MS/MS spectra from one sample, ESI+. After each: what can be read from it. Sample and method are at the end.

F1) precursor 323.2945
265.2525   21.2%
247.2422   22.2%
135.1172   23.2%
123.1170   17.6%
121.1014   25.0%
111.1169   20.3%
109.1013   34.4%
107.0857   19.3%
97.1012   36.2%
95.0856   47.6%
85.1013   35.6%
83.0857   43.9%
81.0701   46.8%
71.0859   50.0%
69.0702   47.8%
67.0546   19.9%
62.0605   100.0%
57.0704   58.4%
Composition C21H39O2+; not identified further. Estimated probability 1.00. Retention time: 6.0 min.
Peak formulas, by exact mass: 57.0704 C4H9+ | 67.0546 C5H7+ | 69.0702 C5H9+ | 71.0859 C5H11+ | 81.0701 C6H9+ | 83.0857 C6H11+ | 85.1013 C6H13+ | 95.0856 C7H11+ | 97.1012 C7H13+ | 107.0857 C8H11+ | 109.1013 C8H13+ | 111.1169 C8H15+ | 121.1014 C9H13+ | 123.1170 C9H15+ | 135.1172 C10H15+ | 247.2422 C18H31+ (loss of C3H8O2) | 265.2525 C18H33O+ (loss of C3H6O)

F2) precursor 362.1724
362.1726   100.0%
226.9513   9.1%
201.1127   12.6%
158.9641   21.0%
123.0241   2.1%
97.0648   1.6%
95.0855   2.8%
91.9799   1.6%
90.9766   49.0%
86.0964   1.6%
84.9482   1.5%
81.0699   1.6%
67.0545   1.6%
Composition C21H25NNaO3+; not identified further. This ion alone may not settle the call. Retention time: 5.4 min.

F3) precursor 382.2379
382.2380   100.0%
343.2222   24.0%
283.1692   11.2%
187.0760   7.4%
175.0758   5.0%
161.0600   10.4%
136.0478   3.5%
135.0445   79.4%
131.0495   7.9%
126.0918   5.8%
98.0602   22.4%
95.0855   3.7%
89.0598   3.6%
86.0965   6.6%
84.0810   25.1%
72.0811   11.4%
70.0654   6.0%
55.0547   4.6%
Tentatively O=C(C=CC=CCCCCCCC=Cc1ccc2c(c1)OCO2)N1CCCC1 or a related isomer (C24H31NO3, [M+H]+). Estimated probability 0.52. Retention time: 6.1 min.
Ranked candidates for C24H31NO3 [M+H]+: O=C(C=CC=CCCCCCCC=Cc1ccc2c(c1)OCO2)N1CCCC1 0.19 | CC(C)CNC(=O)C=CC=CC=CCCCCC=Cc1ccc2c(c1)OCO2 (in silico) 0.04 | other 0.77
Peak formulas, by exact mass: 55.0547 C4H7+ | 70.0654 C4H8N+ | 72.0811 C4H10N+ | 84.0810 C5H10N+ | 86.0965 C5H12N+ | 95.0855 C7H11+ | 98.0602 C5H8NO+ | 126.0918 C7H12NO+ | 131.0495 C9H7O+ | 135.0445 C8H7O2+ | 161.0600 C10H9O2+ | 175.0758 C11H11O2+ | 187.0760 C12H11O2+ | 283.1692 C19H23O2+ (loss of C5H9NO) | 382.2380 precursor

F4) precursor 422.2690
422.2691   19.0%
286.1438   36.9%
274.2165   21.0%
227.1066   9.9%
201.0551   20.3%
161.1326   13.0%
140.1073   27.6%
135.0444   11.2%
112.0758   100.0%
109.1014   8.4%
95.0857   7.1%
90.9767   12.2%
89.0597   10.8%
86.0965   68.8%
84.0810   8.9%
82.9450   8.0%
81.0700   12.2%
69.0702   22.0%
C27H36NO3+; most likely C27H35NO3 as [M+H]+. No structure assigned. Estimated probability 0.79. Retention time: 6.4 min.
Ranked candidates for C27H35NO3 [M+H]+: CC(C)=CCCC1=CCC(C=Cc2ccc3c(c2)OCO3)C(C(=O)N2CCCCC2)C1 (in silico) 0.10 | other 0.90
Peak formulas, by exact mass: 69.0702 C5H9+ | 81.0700 C6H9+ | 84.0810 C5H10N+ | 86.0965 C5H12N+ | 95.0857 C7H11+ | 109.1014 C8H13+ | 112.0758 C6H10NO+ | 135.0444 C8H7O2+ | 140.1073 C8H14NO+ | 161.1326 C12H17+ | 201.0551 C12H9O3+ | 227.1066 C15H15O2+ | 274.2165 C18H28NO+ | 286.1438 C17H20NO3+ | 422.2691 precursor

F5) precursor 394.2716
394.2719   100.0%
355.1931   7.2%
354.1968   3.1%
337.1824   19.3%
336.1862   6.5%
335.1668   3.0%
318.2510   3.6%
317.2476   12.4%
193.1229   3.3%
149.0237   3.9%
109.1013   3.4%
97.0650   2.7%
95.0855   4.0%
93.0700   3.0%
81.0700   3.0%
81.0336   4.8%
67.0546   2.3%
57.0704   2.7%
Composition C24H37NNaO2+; not identified further. This ion alone may not settle the call. Estimated probability 0.97. Retention time: 5.9 min.
Peak formulas, by exact mass: 57.0704 C4H9+ | 67.0546 C5H7+ | 81.0336 C5H5O+ | 81.0700 C6H9+ | 93.0700 C7H9+ | 95.0855 C7H11+ | 97.0650 C6H9O+ | 109.1013 C8H13+ | 193.1229 C12H17O2+ | 317.2476 C21H33O2+ (loss of C3H4NNa) | 394.2719 precursor

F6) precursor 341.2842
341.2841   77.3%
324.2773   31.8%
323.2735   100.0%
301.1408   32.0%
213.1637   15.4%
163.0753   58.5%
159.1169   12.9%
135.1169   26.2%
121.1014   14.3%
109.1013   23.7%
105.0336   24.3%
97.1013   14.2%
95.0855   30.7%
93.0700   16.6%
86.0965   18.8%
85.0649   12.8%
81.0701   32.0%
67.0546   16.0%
Mass differences fit H2O to 323.2735. Small ions: 159.1169 C12H15+, 135.1169 C10H15+, 121.1014 C9H13+, 109.1013 C8H13+, 97.1013 C7H13+, 95.0855 C7H11+, 93.0700 C7H9+, 86.0965 C5H12N+, 85.0649 C5H9O+, 81.0701 C6H9+, 67.0546 C5H7+. No confident formula. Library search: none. Retention time: 5.8 min.

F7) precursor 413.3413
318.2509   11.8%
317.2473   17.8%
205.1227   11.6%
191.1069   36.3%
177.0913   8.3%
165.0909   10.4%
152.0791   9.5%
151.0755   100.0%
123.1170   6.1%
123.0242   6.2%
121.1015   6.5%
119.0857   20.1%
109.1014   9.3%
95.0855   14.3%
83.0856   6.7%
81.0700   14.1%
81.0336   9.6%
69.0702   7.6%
Tentatively CC(C)=CCCC(C)CCCC(C)=CCCC1(C)CCc2cc(O)c(C)c(C)c2O1 or a related isomer (C28H44O2, [M+H]+). Estimated probability 0.51. Retention time: 5.8 min.
Ranked candidates for C28H44O2 [M+H]+: CC(C)=CCCC(C)CCCC(C)=CCCC1(C)CCc2cc(O)c(C)c(C)c2O1 0.31 | CC(=CCCC1(C)CCc2c(C)c(O)cc(C)c2O1)CCC=C(C)CCCC(C)C 0.18 | C=CC(C(C)CCC=C(C)CCCC(C)C)C1(C)CCc2c(C)c(O)cc(C)c2O1 0.04 | other 0.47
Peak formulas, by exact mass: 69.0702 C5H9+ | 81.0336 C5H5O+ | 81.0700 C6H9+ | 83.0856 C6H11+ | 95.0855 C7H11+ | 109.1014 C8H13+ | 119.0857 C9H11+ | 121.1015 C9H13+ | 123.1170 C9H15+ | 151.0755 C9H11O2+ | 165.0909 C10H13O2+ | 177.0913 C11H13O2+ | 191.1069 C12H15O2+ | 205.1227 C13H17O2+ | 317.2473 C21H33O2+ (loss of C7H12)

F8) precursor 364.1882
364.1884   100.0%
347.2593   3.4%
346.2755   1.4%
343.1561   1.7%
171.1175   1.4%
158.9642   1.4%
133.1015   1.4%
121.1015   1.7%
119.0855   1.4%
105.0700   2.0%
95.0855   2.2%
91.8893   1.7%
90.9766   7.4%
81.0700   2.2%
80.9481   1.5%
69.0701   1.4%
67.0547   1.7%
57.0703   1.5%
Composition C21H27NNaO3+; not identified further. This ion alone may not settle the call. Retention time: 5.5 min.

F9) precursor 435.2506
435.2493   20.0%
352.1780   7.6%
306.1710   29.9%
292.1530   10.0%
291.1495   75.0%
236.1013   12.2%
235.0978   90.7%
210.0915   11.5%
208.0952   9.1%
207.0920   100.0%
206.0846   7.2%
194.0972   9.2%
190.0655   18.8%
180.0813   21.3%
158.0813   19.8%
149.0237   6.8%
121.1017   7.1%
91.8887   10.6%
Tentatively CCCCC(=O)N(Cc1ccc(-c2ccccc2-c2nn[nH]n2)cc1)C(C(N)=O)C(C)C or a related isomer (C24H30N6O2, [M+H]+). Likely class: Carboxylic acids and derivatives. Estimated probability 0.52. Retention time: 5.5 min.
Ranked candidates for C24H30N6O2 [M+H]+: CCCCC(=O)N(Cc1ccc(-c2ccccc2-c2nn[nH]n2)cc1)C(C(N)=O)C(C)C 0.41 | other 0.59
Peak formulas, by exact mass: 121.1017 C9H13+ | 180.0813 C13H10N+ | 190.0655 C14H8N+ | 194.0972 C14H12N+ | 207.0920 C14H11N2+ | 210.0915 C14H12NO+ | 235.0978 C14H11N4+ | 291.1495 C19H19N2O+ | 306.1710 C18H20N5+ | 352.1780 C19H22N5O2+ (loss of C5H9N) | 435.2493 precursor

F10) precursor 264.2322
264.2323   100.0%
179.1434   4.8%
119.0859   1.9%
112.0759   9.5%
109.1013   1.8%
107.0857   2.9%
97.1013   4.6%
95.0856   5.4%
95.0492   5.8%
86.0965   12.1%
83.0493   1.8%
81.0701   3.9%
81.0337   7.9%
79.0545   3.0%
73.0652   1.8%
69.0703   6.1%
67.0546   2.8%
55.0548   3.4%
A weak lead: FA 12:2 amide of piperidine, C17H29NO, [M+H]+. Estimated probability 0.73. Retention time: 6.1 min.
Peak formulas, by exact mass: 55.0548 C4H7+ | 67.0546 C5H7+ | 69.0703 C5H9+ | 73.0652 C4H9O+ | 79.0545 C6H7+ | 81.0337 C5H5O+ | 81.0701 C6H9+ | 83.0493 C5H7O+ | 86.0965 C5H12N+ | 95.0492 C6H7O+ | 95.0856 C7H11+ | 97.1013 C7H13+ | 107.0857 C8H11+ | 109.1013 C8H13+ | 112.0759 C6H10NO+ | 119.0859 C9H11+ | 179.1434 C12H19O+ (loss of C5H11N) | 264.2323 precursor

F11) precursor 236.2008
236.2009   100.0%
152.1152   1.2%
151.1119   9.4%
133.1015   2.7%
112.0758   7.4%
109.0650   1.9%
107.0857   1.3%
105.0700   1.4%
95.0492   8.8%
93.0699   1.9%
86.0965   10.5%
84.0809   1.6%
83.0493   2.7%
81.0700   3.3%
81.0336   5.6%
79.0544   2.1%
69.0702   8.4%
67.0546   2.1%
Likely the lipid FA 10:2 amide of piperidine (C15H25NO, [M+H]+). Estimated probability 0.81. Retention time: 5.4 min.
Peak formulas, by exact mass: 67.0546 C5H7+ | 69.0702 C5H9+ | 79.0544 C6H7+ | 81.0336 C5H5O+ | 81.0700 C6H9+ | 83.0493 C5H7O+ | 84.0809 C5H10N+ | 86.0965 C5H12N+ | 93.0699 C7H9+ | 95.0492 C6H7O+ | 105.0700 C8H9+ | 107.0857 C8H11+ | 109.0650 C7H9O+ | 112.0758 C6H10NO+ | 133.1015 C10H13+ | 151.1119 C10H15O+ (loss of C5H11N) | 236.2009 precursor

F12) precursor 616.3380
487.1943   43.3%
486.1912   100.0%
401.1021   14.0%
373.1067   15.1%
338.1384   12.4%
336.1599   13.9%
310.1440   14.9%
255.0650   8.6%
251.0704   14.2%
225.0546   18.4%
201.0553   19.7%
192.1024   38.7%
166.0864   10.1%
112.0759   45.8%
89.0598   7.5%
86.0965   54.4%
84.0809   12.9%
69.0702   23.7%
Small ions: 112.0759 C6H10NO+, 89.0598 C4H9O2+, 86.0965 C5H12N+, 84.0809 C5H10N+, 69.0702 C5H9+. Candidate ion formulas, none certain: C36H46N3O6+, score 0.12. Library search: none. Retention time: 5.5 min.

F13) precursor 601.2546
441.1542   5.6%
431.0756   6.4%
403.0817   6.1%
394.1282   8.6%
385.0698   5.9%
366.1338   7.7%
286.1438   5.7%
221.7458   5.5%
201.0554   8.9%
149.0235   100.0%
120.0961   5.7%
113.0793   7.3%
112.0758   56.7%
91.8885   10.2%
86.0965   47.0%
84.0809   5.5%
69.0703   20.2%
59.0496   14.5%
C34H37N2O8+; most likely C34H36N2O8 as [M+H]+. No structure assigned. Likely class: Benzodioxoles. Estimated probability 0.77. Retention time: 5.5 min.
Peak formulas, by exact mass: 59.0496 C3H7O+ | 69.0703 C5H9+ | 84.0809 C5H10N+ | 86.0965 C5H12N+ | 112.0758 C6H10NO+ | 149.0235 C8H5O3+ | 201.0554 C12H9O3+ | 286.1438 C17H20NO3+ | 366.1338 C21H20NO5+ | 385.0698 C23H13O6+ | 394.1282 C22H20NO6+ | 403.0817 C23H15O7+ | 431.0756 C24H15O8+ | 441.1542 C24H25O8+

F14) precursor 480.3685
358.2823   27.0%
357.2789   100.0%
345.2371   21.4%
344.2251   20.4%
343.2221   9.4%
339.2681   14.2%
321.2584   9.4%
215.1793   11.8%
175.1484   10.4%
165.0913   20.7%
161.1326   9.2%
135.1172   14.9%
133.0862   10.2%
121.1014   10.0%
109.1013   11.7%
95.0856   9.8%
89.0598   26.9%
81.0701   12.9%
Tentative composition C28H50NO5+. Much of the strong signal is not assigned to this ion. Retention time: 6.2 min.

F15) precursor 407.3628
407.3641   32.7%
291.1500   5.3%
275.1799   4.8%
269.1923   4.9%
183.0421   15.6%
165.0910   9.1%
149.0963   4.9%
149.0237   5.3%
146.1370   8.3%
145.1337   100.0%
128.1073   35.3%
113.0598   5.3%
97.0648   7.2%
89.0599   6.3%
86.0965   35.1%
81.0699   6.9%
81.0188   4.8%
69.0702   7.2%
C25H47N2O2+; most likely C25H46N2O2 as [M+H]+. No structure assigned. Likely class: Carboximidic acids and derivatives. Estimated probability 0.90. Retention time: 6.0 min.
Peak formulas, by exact mass: 69.0702 C5H9+ | 81.0699 C6H9+ | 86.0965 C5H12N+ | 97.0648 C6H9O+ | 113.0598 C6H9O2+ | 128.1073 C7H14NO+ | 145.1337 C7H17N2O+ | 149.0963 C10H13O+ | 165.0910 C10H13O2+ | 407.3641 precursor

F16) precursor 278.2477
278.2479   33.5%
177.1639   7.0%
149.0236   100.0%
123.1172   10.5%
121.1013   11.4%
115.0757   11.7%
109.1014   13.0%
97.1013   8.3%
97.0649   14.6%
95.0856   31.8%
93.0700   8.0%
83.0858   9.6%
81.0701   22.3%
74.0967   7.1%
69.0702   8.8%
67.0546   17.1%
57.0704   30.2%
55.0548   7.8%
Tentative composition C18H32NO+. Estimated probability 0.83. Retention time: 6.1 min.
Peak formulas, by exact mass: 55.0548 C4H7+ | 57.0704 C4H9+ | 67.0546 C5H7+ | 69.0702 C5H9+ | 74.0967 C4H12N+ | 81.0701 C6H9+ | 83.0858 C6H11+ | 93.0700 C7H9+ | 95.0856 C7H11+ | 97.0649 C6H9O+ | 97.1013 C7H13+ | 109.1014 C8H13+ | 121.1013 C9H13+ | 123.1172 C9H15+ | 177.1639 C13H21+ | 278.2479 precursor

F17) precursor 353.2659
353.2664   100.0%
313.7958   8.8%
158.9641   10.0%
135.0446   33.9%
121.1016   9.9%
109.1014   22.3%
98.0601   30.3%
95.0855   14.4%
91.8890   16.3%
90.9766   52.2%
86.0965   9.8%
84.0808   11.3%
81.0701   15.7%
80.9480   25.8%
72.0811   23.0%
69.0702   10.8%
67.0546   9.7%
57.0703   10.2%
Small ions: 121.1016 C9H13+, 109.1014 C8H13+, 98.0601 C5H8NO+, 95.0855 C7H11+, 86.0965 C5H12N+, 84.0808 C5H10N+, 81.0701 C6H9+, 72.0811 C4H10N+, 69.0702 C5H9+, 67.0546 C5H7+, 57.0703 C4H9+. No confident formula. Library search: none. Retention time: 5.7 min.

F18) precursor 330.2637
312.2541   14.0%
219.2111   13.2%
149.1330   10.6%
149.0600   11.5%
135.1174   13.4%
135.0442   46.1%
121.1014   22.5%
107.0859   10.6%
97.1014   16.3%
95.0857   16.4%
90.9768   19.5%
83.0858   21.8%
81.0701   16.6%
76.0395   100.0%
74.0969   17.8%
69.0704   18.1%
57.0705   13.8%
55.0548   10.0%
Tentatively 3-hydroxyhexadecanoyl glycine, CCCCCCCCCCCCCC(O)CC(=O)NCC(=O)O or a related isomer (C18H35NO4, [M+H]+). Estimated probability 0.59. Retention time: 5.6 min.
Ranked candidates for C18H35NO4 [M+H]+: 3-hydroxyhexadecanoyl glycine, CCCCCCCCCCCCCC(O)CC(=O)NCC(=O)O 0.59 | CCCCCCCCCC(O)CCCCCC(=O)NCC(=O)O (in silico) 0.03 | other 0.38
Peak formulas, by exact mass: 55.0548 C4H7+ | 57.0705 C4H9+ | 69.0704 C5H9+ | 74.0969 C4H12N+ | 76.0395 C2H6NO2+ | 81.0701 C6H9+ | 83.0858 C6H11+ | 95.0857 C7H11+ | 97.1014 C7H13+ | 107.0859 C8H11+ | 121.1014 C9H13+ | 135.0442 C8H7O2+ | 135.1174 C10H15+ | 149.0600 C9H9O2+ | 149.1330 C11H17+ | 219.2111 C16H27+ | 312.2541 C18H34NO3+ (loss of H2O)

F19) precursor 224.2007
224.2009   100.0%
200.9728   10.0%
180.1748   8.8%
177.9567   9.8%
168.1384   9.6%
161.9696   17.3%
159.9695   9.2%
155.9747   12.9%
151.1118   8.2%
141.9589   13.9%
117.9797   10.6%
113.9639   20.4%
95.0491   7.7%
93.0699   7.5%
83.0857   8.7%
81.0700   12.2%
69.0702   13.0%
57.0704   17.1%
Composition C14H26NO+; not identified further. Retention time: 5.4 min.

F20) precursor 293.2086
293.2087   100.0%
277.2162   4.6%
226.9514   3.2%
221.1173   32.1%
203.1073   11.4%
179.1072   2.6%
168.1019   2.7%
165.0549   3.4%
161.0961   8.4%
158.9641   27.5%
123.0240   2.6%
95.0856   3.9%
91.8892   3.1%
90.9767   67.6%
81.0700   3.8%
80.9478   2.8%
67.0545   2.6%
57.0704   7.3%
Composition C16H30NaO3+; not identified further. This ion alone may not settle the call. Much of the strong signal is not assigned to this ion. Retention time: 5.5 min.

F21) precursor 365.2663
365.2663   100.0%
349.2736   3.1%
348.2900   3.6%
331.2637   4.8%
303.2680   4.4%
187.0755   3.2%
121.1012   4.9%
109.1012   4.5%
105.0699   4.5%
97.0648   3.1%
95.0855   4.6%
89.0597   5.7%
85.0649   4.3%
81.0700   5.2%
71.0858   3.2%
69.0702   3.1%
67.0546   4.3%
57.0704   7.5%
Tentative composition C20H38NaO4+. This scan alone may not settle the call. Estimated probability 0.72. Retention time: 5.8 min.
Peak formulas, by exact mass: 57.0704 C4H9+ | 67.0546 C5H7+ | 69.0702 C5H9+ | 71.0858 C5H11+ | 81.0700 C6H9+ | 85.0649 C5H9O+ | 95.0855 C7H11+ | 97.0648 C6H9O+ | 105.0699 C8H9+ | 109.1012 C8H13+ | 121.1012 C9H13+ | 365.2663 precursor

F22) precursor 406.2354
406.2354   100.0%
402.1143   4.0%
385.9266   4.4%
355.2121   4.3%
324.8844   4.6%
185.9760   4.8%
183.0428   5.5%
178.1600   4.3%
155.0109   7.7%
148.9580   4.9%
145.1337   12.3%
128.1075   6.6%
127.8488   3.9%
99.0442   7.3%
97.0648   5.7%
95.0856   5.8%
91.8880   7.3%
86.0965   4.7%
Composition C24H33NNaO3+; not identified further. This ion alone may not settle the call. Estimated probability 0.98. Retention time: 6.2 min.
Peak formulas, by exact mass: 86.0965 C5H12N+ | 95.0856 C7H11+ | 97.0648 C6H9O+ | 99.0442 C5H7O2+ | 128.1075 C7H14NO+ | 178.1600 C12H20N+ | 183.0428 C10H8NaO2+ | 355.2121 C20H30NNaO3+• | 406.2354 precursor

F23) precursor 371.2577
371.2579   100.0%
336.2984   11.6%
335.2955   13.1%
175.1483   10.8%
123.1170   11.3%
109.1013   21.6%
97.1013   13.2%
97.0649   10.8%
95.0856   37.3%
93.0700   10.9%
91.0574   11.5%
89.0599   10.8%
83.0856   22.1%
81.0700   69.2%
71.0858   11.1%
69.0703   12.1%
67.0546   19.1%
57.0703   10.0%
Tentative composition C24H35O3+. Estimated probability 0.83. Retention time: 5.8 min.
Peak formulas, by exact mass: 57.0703 C4H9+ | 67.0546 C5H7+ | 69.0703 C5H9+ | 71.0858 C5H11+ | 81.0700 C6H9+ | 83.0856 C6H11+ | 93.0700 C7H9+ | 95.0856 C7H11+ | 97.0649 C6H9O+ | 97.1013 C7H13+ | 109.1013 C8H13+ | 123.1170 C9H15+ | 175.1483 C13H19+ | 371.2579 precursor

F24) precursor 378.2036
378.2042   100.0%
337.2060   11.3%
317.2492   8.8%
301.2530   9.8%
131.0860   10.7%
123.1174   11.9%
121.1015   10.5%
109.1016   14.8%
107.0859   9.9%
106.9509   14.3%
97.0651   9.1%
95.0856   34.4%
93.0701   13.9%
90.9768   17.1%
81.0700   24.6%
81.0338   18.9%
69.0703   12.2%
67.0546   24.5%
C22H29NNaO3+; most likely C22H29NO3 as [M+Na]+. No structure assigned. This ion alone may not settle the call. Estimated probability 0.82. Retention time: 5.7 min.
Peak formulas, by exact mass: 67.0546 C5H7+ | 69.0703 C5H9+ | 81.0338 C5H5O+ | 81.0700 C6H9+ | 93.0701 C7H9+ | 95.0856 C7H11+ | 97.0651 C6H9O+ | 107.0859 C8H11+ | 109.1016 C8H13+ | 121.1015 C9H13+ | 123.1174 C9H15+ | 131.0860 C10H11+ | 378.2042 precursor

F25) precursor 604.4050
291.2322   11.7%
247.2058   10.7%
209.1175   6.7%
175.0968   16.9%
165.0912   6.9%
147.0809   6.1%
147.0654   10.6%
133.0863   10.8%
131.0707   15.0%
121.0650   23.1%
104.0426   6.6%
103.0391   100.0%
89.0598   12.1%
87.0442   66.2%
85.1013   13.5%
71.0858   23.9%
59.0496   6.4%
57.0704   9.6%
Tentatively CCCCCCCCCc1ccc(OCCOCCOCCOCCOCCOCCOCCOCC(=O)O)cc1 or a related isomer (C31H54O10, [M+NH4]+). Likely class: Phenol ethers. Estimated probability 0.52. Retention time: 5.8 min.
Ranked candidates for C31H54O10 [M+NH4]+: CCCCCCCCCc1ccc(OCCOCCOCCOCCOCCOCCOCCOCC(=O)O)cc1 0.39 | CCC(C)CCC(CC)c1ccc(OCCOCCOCCOCCOCCOCCOCCOCC(=O)O)cc1 0.05 | CCCCCCC(C)(C)c1ccc(OCCOCCOCCOCCOCCOCCOCCOCC(=O)O)cc1 (in silico) 0.03 | other 0.53
Peak formulas, by exact mass: 57.0704 C4H9+ | 59.0496 C3H7O+ | 71.0858 C5H11+ | 85.1013 C6H13+ | 87.0442 C4H7O2+ | 89.0598 C4H9O2+ | 103.0391 C4H7O3+ | 121.0650 C8H9O+ | 131.0707 C6H11O3+ | 133.0863 C6H13O3+ | 147.0654 C6H11O4+ | 147.0809 C10H11O+ | 165.0912 C10H13O2+ | 175.0968 C8H15O4+ | 209.1175 C12H17O3+ | 247.2058 C17H27O+ | 291.2322 C19H31O2+
